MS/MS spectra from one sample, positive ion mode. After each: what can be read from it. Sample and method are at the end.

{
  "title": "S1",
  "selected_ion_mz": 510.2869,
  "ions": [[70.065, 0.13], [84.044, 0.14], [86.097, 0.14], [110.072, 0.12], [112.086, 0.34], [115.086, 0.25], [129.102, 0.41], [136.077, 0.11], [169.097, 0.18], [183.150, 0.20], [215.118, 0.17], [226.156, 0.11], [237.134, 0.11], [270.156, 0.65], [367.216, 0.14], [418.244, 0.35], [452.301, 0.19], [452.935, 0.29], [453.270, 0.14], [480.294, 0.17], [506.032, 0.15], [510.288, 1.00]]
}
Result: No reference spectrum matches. No formula scored well. Small ions: 115.086 C5H11N2O+, 112.086 C5H10N3+, 84.044 C4H6NO+, 70.065 C4H8N+. Often a marker: 84.044 (glutamate or glutamine fragment), 70.065 (proline immonium); isomers are possible. RT 3.1 min.

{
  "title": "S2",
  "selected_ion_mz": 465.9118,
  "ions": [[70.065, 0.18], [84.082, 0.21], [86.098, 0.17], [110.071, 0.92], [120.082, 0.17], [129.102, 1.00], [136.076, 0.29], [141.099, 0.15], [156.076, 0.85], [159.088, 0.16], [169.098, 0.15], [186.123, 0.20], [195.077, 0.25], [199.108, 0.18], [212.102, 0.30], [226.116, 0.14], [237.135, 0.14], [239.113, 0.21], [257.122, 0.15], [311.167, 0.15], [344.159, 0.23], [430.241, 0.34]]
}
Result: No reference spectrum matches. No formula scored well. Small ions: 136.076 C8H10NO+, 129.102 C6H13N2O+, 110.071 C5H8N3+, 70.065 C4H8N+. Often a marker: 136.076 (tyrosine immonium), 110.071 (histidine immonium), 70.065 (proline immonium); isomers are possible. RT 3.4 min.

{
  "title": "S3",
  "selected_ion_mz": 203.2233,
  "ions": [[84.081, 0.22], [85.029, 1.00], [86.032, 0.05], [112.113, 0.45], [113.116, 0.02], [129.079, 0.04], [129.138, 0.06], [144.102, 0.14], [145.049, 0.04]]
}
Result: Composition C10H27N4+; not identified further. Some main peaks are unassigned, so the spectrum may be mixed. RT 0.3 min.

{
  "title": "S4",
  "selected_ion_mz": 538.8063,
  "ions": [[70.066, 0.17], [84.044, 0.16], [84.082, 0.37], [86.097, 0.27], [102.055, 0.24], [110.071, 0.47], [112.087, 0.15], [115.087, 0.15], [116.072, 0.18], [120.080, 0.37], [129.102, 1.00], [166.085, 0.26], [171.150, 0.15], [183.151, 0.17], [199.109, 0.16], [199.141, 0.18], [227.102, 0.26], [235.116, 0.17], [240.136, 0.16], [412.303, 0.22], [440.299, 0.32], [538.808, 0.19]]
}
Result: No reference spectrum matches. No formula scored well. Small ions: 171.150 C9H19N2O+, 129.102 C6H13N2O+, 120.080 C8H10N+, 115.087 C5H11N2O+, 112.087 C5H10N3+, 110.071 C5H8N3+, 102.055 C4H8NO2+, 86.097 C5H12N+, 84.044 C4H6NO+, 70.066 C4H8N+. Often a marker: 120.080 (phenylalanine immonium), 110.071 (histidine immonium), 86.097 (leucine or isoleucine immonium); isomers are possible. RT 3.5 min.

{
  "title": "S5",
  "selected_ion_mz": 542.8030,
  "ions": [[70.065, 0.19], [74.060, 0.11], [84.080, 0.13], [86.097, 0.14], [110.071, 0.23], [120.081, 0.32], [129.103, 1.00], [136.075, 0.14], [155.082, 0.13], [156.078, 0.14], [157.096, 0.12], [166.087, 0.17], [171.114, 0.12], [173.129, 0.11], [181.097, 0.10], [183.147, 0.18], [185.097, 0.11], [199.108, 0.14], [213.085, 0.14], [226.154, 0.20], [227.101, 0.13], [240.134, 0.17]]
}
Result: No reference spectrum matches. No formula scored well. Small ions: 155.082 C7H11N2O2+, 120.081 C8H10N+, 110.071 C5H8N3+, 86.097 C5H12N+, 74.060 C3H8NO+, 70.065 C4H8N+. Often a marker: 120.081 (phenylalanine immonium), 110.071 (histidine immonium), 70.065 (proline immonium); isomers are possible. RT 3.5 min.

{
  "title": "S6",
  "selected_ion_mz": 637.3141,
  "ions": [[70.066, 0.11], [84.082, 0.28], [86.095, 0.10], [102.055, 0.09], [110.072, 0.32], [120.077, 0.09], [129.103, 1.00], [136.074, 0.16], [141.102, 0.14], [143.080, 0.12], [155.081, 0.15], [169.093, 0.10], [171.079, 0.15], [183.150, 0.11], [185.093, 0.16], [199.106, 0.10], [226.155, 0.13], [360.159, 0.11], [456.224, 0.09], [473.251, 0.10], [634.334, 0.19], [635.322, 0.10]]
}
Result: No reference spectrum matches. No formula scored well. Small ions: 141.102 C7H13N2O+, 129.103 C6H13N2O+, 102.055 C4H8NO2+. RT 3.5 min.

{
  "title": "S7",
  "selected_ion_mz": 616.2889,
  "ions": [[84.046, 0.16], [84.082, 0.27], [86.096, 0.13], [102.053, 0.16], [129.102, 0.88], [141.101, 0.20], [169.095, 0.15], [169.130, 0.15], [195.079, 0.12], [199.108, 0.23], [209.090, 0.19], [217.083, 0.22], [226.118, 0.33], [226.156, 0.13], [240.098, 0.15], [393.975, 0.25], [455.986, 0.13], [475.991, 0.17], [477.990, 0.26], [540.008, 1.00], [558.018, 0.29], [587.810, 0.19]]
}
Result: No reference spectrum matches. No formula scored well. Small ions: 86.096 C5H12N+. RT 3.3 min.

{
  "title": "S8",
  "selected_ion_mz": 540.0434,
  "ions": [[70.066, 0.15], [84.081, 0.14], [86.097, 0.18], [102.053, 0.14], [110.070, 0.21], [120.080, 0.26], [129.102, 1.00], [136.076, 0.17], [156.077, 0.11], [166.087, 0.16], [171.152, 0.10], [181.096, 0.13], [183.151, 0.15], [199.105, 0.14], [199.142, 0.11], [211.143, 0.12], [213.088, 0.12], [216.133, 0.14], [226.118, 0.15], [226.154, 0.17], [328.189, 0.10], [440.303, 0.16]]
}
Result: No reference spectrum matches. No formula scored well. Small ions: 166.087 C9H12NO2+, 156.077 C6H10N3O2+, 136.076 C8H10NO+, 129.102 C6H13N2O+, 120.080 C8H10N+, 84.081 C5H10N+. Often a marker: 136.076 (tyrosine immonium), 120.080 (phenylalanine immonium); isomers are possible. RT 3.5 min.

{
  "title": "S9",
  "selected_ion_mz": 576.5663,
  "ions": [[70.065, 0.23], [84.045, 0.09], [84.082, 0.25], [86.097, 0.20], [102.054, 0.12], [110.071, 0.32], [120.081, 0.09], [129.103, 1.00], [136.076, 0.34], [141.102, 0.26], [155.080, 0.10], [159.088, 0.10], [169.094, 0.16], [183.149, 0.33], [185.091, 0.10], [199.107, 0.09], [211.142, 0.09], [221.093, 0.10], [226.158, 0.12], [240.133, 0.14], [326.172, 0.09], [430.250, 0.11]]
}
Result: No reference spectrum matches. No formula scored well. Small ions: 141.102 C7H13N2O+, 136.076 C8H10NO+, 129.103 C6H13N2O+, 120.081 C8H10N+, 110.071 C5H8N3+, 102.054 C4H8NO2+, 86.097 C5H12N+, 70.065 C4H8N+. Often a marker: 136.076 (tyrosine immonium), 110.071 (histidine immonium), 86.097 (leucine or isoleucine immonium); isomers are possible. RT 3.5 min.

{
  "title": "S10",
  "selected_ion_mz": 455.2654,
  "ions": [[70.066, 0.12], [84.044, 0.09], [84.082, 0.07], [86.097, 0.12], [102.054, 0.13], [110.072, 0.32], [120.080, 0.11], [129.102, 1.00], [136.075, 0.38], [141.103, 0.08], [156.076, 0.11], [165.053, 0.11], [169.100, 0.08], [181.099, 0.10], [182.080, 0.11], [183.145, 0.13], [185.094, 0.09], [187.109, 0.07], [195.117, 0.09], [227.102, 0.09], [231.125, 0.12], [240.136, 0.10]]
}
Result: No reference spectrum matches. No formula scored well. Small ions: 156.076 C6H10N3O2+, 102.054 C4H8NO2+, 86.097 C5H12N+, 84.044 C4H6NO+. RT 3.2 min.

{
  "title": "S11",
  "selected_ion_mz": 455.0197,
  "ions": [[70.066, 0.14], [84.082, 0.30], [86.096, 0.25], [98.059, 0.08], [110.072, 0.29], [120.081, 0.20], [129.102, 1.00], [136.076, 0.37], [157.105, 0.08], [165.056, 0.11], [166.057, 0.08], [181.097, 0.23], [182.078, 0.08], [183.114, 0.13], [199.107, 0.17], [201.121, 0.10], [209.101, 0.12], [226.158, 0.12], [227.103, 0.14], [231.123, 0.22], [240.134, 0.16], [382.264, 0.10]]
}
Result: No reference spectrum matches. No formula scored well. Small ions: 136.076 C8H10NO+, 129.102 C6H13N2O+, 120.081 C8H10N+, 86.096 C5H12N+. Often a marker: 136.076 (tyrosine immonium), 120.081 (phenylalanine immonium), 86.096 (leucine or isoleucine immonium); isomers are possible. RT 3.2 min.

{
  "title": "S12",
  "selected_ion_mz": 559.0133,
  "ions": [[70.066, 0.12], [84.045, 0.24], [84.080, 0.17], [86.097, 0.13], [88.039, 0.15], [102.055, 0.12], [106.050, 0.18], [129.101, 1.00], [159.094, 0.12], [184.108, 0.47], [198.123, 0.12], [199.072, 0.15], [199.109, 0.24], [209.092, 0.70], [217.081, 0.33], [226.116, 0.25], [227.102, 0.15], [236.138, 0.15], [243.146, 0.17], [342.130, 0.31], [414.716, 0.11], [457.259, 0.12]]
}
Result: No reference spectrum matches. No formula scored well. Small ions: 106.050 C3H8NO3+, 102.055 C4H8NO2+, 88.039 C3H6NO2+, 84.080 C5H10N+, 84.045 C4H6NO+, 70.066 C4H8N+. Often a marker: 84.080 (lysine or pipecolate immonium), 84.045 (glutamate or glutamine fragment); isomers are possible. RT 3.3 min.

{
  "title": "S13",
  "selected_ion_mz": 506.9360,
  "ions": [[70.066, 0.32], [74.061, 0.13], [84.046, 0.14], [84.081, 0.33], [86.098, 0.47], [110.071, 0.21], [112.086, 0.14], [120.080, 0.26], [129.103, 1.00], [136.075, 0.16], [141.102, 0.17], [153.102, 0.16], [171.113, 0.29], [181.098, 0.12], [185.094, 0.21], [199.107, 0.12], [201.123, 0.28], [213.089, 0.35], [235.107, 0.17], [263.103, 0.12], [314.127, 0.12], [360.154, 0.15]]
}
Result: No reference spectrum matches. No formula scored well. Small ions: 171.113 C8H15N2O2+, 110.071 C5H8N3+, 84.081 C5H10N+. Often a marker: 110.071 (histidine immonium), 84.081 (lysine or pipecolate immonium); isomers are possible. RT 3.5 min.

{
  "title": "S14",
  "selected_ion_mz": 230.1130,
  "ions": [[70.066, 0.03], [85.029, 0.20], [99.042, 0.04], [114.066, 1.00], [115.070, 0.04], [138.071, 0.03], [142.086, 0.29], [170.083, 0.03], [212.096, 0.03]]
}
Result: Ion C9H16N3O4+, likely [M+H]+ of C9H15N3O4; structure open. RT 0.5 min.
Possible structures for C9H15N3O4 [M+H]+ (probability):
  NC1=NC(=O)N(C2CC(O)C(CO)O2)CC1 (0.13)
  not listed (0.87)
Fragment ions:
  85.029 = C4H5O2+
  114.066 = C4H8N3O+
  142.086 = C7H12NO2+ (loss of C2H4N2O2)

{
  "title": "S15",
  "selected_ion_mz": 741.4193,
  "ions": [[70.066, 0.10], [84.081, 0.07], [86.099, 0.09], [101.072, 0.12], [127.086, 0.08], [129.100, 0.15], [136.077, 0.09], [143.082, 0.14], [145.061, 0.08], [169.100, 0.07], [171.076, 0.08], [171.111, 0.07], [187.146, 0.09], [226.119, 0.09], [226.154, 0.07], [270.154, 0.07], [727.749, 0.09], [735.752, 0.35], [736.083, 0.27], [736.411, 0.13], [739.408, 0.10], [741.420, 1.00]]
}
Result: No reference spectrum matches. No formula scored well. Small ions: 171.076 C7H11N2O3+, 145.061 C5H9N2O3+, 143.082 C6H11N2O2+, 101.072 C4H9N2O+, 84.081 C5H10N+, 70.066 C4H8N+. Often a marker: 84.081 (lysine or pipecolate immonium), 70.066 (proline immonium); isomers are possible. RT 3.5 min.

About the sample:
Source given for the study: food metagenome
Instrument: maXis
Extract: ethanol-water
Method: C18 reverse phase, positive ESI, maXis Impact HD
Material: food
Title: GFOP - Food - Plate1-26;28
